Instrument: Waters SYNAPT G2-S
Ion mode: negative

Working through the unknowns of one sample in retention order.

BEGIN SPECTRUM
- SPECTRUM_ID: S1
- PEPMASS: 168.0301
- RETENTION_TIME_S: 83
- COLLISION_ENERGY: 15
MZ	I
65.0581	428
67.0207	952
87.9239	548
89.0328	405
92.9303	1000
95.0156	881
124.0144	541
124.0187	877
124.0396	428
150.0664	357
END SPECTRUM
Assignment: C7H6NO4-; most likely C7H7NO4 as [M-H]-. No structure assigned. Much of the strong signal is not assigned to this ion.

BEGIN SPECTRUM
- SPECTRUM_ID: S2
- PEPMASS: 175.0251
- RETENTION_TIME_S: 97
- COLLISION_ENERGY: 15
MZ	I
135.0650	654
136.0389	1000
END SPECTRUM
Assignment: Composition C6H7O6-; not identified further. A better scan would help confirm this. Much of the strong signal is not assigned to this ion.

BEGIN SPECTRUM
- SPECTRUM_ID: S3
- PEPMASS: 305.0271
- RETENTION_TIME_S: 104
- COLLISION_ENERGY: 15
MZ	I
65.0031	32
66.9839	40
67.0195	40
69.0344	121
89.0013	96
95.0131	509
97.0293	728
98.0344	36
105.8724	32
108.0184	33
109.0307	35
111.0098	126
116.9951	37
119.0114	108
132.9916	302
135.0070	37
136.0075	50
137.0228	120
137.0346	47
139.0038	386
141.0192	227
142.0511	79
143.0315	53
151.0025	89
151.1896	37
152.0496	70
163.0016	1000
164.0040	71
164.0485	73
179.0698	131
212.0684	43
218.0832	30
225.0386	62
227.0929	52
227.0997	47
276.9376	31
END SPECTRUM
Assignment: Formula: undetermined. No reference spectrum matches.
